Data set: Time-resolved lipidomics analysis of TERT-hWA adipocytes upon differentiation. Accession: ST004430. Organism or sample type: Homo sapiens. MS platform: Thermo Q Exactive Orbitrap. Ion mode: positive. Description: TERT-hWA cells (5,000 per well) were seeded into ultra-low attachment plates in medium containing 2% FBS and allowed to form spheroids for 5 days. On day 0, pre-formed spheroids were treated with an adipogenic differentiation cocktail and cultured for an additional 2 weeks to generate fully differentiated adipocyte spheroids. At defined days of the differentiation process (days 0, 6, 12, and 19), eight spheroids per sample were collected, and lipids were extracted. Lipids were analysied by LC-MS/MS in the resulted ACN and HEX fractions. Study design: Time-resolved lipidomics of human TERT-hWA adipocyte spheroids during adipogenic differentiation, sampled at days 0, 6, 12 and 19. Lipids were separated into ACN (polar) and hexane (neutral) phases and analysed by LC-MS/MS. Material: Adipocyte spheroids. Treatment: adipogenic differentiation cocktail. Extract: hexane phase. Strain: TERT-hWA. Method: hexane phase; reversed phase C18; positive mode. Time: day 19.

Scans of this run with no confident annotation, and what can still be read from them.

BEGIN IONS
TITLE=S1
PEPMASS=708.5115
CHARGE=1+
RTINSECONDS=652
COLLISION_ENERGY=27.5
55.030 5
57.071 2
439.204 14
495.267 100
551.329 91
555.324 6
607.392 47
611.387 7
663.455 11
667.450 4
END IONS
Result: Losses from the precursor: C2H7N to 663.455. By mass alone: 55.030 C2H3N2+. Formula candidates: C46H66N3O3+ (score 0.31, explains 82%). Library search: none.

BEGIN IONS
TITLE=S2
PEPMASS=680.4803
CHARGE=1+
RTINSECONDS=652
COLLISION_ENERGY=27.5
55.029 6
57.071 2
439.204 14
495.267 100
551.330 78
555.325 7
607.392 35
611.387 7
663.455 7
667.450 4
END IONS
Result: Tentatively Tris(2,4-di-tert-butylphenyl)phosphate, CC(C)(C)c1ccc(OP(=O)(Oc2ccc(C(C)(C)C)cc2C(C)(C)C)Oc2ccc(C(C)(C)C)cc2C(C)(C)C)c(C(C)(C)C)c1 (C42H63O4P, [M+NH4]+). Likely class: Organic phosphoric acids and derivatives.
Ranked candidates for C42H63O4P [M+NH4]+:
  Tris(2,4-di-tert-butylphenyl)phosphate, CC(C)(C)c1ccc(OP(=O)(Oc2ccc(C(C)(C)C)cc2C(C)(C)C)Oc2ccc(C(C)(C)C)cc2C(C)(C)C)c(C(C)(C)C)c1, p=0.64
  not listed, p=0.36
Fragment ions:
  439.204 C26H32O4P+
  495.267 C30H40O4P+
  551.330 C34H48O4P+
  607.392 C38H56O4P+ (loss of C4H11N)
  663.455 C42H64O4P+ (loss of NH3)

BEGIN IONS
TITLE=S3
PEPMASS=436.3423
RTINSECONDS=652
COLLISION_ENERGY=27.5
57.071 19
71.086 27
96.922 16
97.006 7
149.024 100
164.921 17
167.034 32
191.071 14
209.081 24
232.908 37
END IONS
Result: Tentatively Diisononyl phthalate, CC(C)CCCCCCOC(=O)c1ccccc1C(=O)OCCCCCCC(C)C or a related isomer (C26H42O4, [M+NH4]+).
Ranked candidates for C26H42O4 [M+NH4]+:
  Diisononyl phthalate, CC(C)CCCCCCOC(=O)c1ccccc1C(=O)OCCCCCCC(C)C, p=0.27
  3-O-pentadecyl 1-O-propyl benzene-1,3-dicarboxylate, CCCCCCCCCCCCCCCOC(=O)c1cccc(C(=O)OCCC)c1, p=0.03
  Dinonyl phthalate, CCCCCCCCCOC(=O)c1ccccc1C(=O)OCCCCCCCCC, p=0.03
  Octyl decyl phthalate, CCCCCCCCCCOC(=O)c1ccccc1C(=O)OCCCCCCCC, p=0.03
  not listed, p=0.64
Fragment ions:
  57.071 C4H9+
  71.086 C5H11+
  149.024 C8H5O3+
  167.034 C8H7O4+
  191.071 C11H11O3+
  209.081 C11H13O4+

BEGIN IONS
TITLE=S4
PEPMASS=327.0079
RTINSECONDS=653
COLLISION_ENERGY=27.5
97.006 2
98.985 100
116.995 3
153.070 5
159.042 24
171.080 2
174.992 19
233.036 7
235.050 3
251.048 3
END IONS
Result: Best ion formula, uncertain: C9H19Cl3O4P+.

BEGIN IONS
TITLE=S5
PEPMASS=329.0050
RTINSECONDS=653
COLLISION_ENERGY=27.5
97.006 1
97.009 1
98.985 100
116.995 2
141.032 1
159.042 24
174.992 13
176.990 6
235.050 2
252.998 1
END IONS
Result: Best ion formula, uncertain: C9H19Cl3O4P+. What was isolated is the M+2 isotope of that ion.

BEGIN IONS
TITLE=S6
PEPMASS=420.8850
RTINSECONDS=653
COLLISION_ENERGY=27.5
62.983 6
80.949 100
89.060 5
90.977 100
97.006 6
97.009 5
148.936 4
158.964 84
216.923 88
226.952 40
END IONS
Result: Reads as inorganic or metal-containing ion.

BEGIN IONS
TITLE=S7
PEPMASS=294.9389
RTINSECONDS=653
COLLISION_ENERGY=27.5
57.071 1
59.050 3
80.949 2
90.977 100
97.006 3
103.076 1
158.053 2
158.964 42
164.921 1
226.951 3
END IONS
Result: Reads as inorganic or metal-containing ion.

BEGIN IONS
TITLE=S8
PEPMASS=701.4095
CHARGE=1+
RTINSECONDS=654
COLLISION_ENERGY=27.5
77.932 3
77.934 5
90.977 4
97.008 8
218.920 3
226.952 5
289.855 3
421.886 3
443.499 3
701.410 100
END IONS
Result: The ion is C42H63KO4P+. Another ion of the same compound would help confirm this.

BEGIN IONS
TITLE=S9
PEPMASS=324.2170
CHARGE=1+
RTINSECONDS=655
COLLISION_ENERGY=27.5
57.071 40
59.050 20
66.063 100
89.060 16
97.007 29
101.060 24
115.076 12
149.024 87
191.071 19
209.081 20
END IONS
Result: C18H30NO4+; most likely C18H26O4 as [M+NH4]+. No structure assigned.
Ranked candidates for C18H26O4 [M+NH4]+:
  2-O-heptyl 1-O-propyl benzene-1,2-dicarboxylate, CCCCCCCOC(=O)c1ccccc1C(=O)OCCC, p=0.16
  CCCOC(=O)c1ccccc1C(=O)OC(C(C)C)C(C)C, p=0.06
  4-O-heptyl 1-O-propyl benzene-1,4-dicarboxylate, CCCCCCCOC(=O)c1ccc(C(=O)OCCC)cc1, p=0.05
  3-O-heptyl 1-O-propyl benzene-1,3-dicarboxylate, CCCCCCCOC(=O)c1cccc(C(=O)OCCC)c1, p=0.03
  not listed, p=0.70
Fragment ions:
  57.071 C4H9+
  59.050 C3H7O+
  101.060 C5H9O2+
  115.076 C6H11O2+
  149.024 C8H5O3+
  209.081 C11H13O4+

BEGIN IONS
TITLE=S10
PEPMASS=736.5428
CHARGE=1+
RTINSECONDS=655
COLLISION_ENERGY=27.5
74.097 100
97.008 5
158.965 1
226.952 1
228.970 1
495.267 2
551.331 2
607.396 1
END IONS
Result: By mass alone: 74.097 C4H12N+. Formula candidates: C46H75NO4P+ (score 0.17, explains 89%). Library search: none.

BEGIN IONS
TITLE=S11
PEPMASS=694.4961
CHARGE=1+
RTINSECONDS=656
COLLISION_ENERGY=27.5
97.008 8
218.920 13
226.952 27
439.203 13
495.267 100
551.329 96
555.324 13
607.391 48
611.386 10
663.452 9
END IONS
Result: Formula candidates: C36H74NO7P2+ (score 0.13, explains 64%). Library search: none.

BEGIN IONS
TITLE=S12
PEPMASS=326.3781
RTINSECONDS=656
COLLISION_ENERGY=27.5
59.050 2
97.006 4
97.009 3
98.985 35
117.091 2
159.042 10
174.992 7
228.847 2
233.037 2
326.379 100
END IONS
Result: Best ion formula, uncertain: C22H48N+.

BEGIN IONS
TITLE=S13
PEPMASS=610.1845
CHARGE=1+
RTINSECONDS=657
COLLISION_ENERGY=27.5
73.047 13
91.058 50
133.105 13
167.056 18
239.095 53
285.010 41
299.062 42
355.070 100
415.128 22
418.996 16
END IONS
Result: Reads as siloxane background ion.

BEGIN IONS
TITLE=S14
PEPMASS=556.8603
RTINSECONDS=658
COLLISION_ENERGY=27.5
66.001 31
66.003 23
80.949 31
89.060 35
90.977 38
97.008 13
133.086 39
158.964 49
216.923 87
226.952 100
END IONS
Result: Reads as inorganic or metal-containing ion.

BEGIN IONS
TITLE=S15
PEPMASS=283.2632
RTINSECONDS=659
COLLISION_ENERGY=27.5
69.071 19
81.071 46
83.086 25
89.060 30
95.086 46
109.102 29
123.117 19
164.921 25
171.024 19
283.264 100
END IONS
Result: C18H35O2+; most likely C18H34O2 as [M+H]+. No structure assigned.
Fragment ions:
  69.071 C5H9+
  81.071 C6H9+
  83.086 C6H11+
  95.086 C7H11+
  109.102 C8H13+
  123.117 C9H15+
  283.264 precursor

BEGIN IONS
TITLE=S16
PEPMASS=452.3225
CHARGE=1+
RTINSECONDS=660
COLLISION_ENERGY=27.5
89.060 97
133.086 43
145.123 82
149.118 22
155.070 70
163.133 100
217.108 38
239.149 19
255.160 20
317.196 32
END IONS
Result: Likely Bis[2-(2-butoxyethoxy)ethyl] hexandioate, CCCCOCCOCCOC(=O)CCCCC(=O)OCCOCCOCCCC (C22H42O8, [M+NH4]+).
Ranked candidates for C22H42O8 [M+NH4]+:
  Bis[2-(2-butoxyethoxy)ethyl] hexandioate, CCCCOCCOCCOC(=O)CCCCC(=O)OCCOCCOCCCC, p=0.72
  not listed, p=0.28
Fragment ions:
  89.060 C4H9O2+
  133.086 C6H13O3+
  145.123 C8H17O2+
  149.118 C7H17O3+
  155.070 C8H11O3+
  163.133 C8H19O3+
  217.108 C10H17O5+
  239.149 C10H23O6+

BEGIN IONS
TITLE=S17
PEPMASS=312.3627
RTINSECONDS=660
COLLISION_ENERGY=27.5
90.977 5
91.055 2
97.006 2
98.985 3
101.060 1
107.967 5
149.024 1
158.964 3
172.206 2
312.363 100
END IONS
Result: Best ion formula, uncertain: C21H46N+. The call may need more than this one scan.

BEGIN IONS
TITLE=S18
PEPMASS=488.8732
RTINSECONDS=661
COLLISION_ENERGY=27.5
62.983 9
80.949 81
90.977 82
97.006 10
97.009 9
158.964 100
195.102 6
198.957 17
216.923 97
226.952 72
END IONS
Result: Reads as inorganic or metal-containing ion.

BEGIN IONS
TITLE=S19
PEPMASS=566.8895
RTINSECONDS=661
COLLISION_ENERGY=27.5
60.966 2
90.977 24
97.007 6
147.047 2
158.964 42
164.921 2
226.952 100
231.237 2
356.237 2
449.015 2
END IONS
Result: Reads as inorganic or metal-containing ion.

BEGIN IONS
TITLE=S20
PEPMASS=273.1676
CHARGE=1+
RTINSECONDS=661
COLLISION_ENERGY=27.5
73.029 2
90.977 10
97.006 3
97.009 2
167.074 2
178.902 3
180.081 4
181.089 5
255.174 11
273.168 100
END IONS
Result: The ion is C12H26NaO5+. Another ion of the same compound would help confirm this.

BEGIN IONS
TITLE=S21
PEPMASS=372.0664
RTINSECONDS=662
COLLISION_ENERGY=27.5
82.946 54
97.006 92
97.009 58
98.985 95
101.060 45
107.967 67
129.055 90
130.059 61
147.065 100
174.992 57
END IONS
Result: By mass alone: 129.055 C6H9O3+, 101.060 C5H9O2+. Formula candidates: C15H19NO6PS+ (score 0.11, explains 55%). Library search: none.

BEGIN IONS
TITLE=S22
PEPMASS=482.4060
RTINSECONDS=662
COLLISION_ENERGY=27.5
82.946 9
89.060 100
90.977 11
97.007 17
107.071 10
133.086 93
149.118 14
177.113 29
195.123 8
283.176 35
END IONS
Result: C25H56NO7+; most likely C25H52O7 as [M+NH4]+. No structure assigned. Likely class: Organooxygen compounds.
Ranked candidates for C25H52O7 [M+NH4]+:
  CCCCCCCCCCCCCOCCOCCOCCOCCOCCOCCO, p=0.27
  CCCCCCCCCCCC(C)OCCOCCOCCOCCOCCOCCO (in silico), p=0.08
  not listed, p=0.65
Fragment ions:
  107.071 C4H11O3+
  149.118 C7H17O3+
  195.123 C8H19O5+
  283.176 C12H27O7+

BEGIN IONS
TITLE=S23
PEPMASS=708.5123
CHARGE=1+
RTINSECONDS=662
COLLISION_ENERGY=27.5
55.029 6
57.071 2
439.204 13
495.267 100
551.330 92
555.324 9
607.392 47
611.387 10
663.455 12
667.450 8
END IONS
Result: Losses from the precursor: C2H7N to 663.455. By mass alone: 55.029 C2H3N2+. Formula: undetermined. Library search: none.

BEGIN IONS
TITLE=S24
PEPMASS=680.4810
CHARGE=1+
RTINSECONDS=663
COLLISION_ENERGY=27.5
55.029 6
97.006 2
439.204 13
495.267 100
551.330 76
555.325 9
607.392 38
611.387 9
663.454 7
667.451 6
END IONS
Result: Tentatively Tris(2,4-di-tert-butylphenyl)phosphate, CC(C)(C)c1ccc(OP(=O)(Oc2ccc(C(C)(C)C)cc2C(C)(C)C)Oc2ccc(C(C)(C)C)cc2C(C)(C)C)c(C(C)(C)C)c1 (C42H63O4P, [M+NH4]+).
Ranked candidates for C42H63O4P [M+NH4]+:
  Tris(2,4-di-tert-butylphenyl)phosphate, CC(C)(C)c1ccc(OP(=O)(Oc2ccc(C(C)(C)C)cc2C(C)(C)C)Oc2ccc(C(C)(C)C)cc2C(C)(C)C)c(C(C)(C)C)c1, p=0.64
  not listed, p=0.36
Fragment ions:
  439.204 C26H32O4P+
  495.267 C30H40O4P+
  551.330 C34H48O4P+
  607.392 C38H56O4P+ (loss of C4H11N)
  663.454 C42H64O4P+ (loss of NH3)

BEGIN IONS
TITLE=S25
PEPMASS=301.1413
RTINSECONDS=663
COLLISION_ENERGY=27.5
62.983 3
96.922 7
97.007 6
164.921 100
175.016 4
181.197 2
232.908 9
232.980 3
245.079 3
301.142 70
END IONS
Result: The ion is C16H22NaO4+. Another ion of the same compound would help confirm this. Some main peaks are unassigned, so the spectrum may be mixed.

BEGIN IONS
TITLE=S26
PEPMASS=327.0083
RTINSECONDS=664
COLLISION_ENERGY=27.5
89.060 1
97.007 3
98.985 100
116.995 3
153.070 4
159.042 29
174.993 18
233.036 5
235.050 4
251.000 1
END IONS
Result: Best ion formula, uncertain: C9H19Cl3O4P+.

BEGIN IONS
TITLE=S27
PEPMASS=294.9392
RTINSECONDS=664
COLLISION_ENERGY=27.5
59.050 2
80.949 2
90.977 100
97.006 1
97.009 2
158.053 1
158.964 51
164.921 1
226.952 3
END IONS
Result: Reads as inorganic or metal-containing ion.

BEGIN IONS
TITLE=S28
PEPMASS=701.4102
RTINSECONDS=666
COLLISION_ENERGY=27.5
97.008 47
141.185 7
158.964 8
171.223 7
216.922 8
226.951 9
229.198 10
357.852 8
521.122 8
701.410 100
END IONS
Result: The ion is C42H63KO4P+. Another ion of the same compound would help confirm this.

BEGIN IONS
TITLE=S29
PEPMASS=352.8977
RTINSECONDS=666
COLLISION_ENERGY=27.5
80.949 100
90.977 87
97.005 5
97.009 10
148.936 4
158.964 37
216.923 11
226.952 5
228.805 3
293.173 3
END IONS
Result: Reads as inorganic or metal-containing ion.

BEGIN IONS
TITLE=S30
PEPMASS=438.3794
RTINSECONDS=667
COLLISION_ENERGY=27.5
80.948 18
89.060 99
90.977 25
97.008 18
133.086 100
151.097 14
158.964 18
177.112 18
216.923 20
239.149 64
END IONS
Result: C23H52NO6+; most likely C23H48O6 as [M+NH4]+. No structure assigned.
Ranked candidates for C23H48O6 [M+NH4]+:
  2-[2-[2-[2-(2-tridecoxyethoxy)ethoxy]ethoxy]ethoxy]ethanol, CCCCCCCCCCCCCOCCOCCOCCOCCOCCO, p=0.30
  CCCCCCCCCCCC(C)OCCOCCOCCOCCOCCO (in silico), p=0.07
  not listed, p=0.63
Fragment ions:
  151.097 C6H15O4+
  239.149 C10H23O6+

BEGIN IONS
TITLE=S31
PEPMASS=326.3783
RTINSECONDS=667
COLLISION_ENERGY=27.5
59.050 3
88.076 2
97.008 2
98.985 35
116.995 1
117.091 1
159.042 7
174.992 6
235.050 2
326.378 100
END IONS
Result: Best ion formula, uncertain: C22H48N+. The call may need more than this one scan.

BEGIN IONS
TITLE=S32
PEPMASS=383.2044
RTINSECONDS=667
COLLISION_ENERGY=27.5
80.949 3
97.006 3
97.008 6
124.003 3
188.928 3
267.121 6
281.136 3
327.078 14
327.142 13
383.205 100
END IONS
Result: Best ion formula, uncertain: C18H32NaO7+.

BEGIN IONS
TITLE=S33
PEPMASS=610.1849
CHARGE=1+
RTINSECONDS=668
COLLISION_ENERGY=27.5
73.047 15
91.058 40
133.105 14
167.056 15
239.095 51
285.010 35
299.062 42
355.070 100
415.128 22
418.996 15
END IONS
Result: Reads as siloxane background ion.

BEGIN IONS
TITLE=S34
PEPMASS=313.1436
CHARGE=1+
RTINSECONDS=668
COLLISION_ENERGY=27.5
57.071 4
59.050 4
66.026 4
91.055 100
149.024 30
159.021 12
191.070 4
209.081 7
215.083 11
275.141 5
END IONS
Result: [M+H]+ of C19H20O4; probably Benzyl butyl phthalate, CCCCOC(=O)c1ccccc1C(=O)OCc1ccccc1 or a near isomer. Likely class: Benzene and substituted derivatives.
Ranked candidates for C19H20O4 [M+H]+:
  Benzyl butyl phthalate, CCCCOC(=O)c1ccccc1C(=O)OCc1ccccc1, p=0.83
  not listed, p=0.17
Fragment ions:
  57.071 C4H9+
  59.050 C3H7O+
  91.055 C7H7+
  149.024 C8H5O3+
  191.070 C11H11O3+
  209.081 C11H13O4+
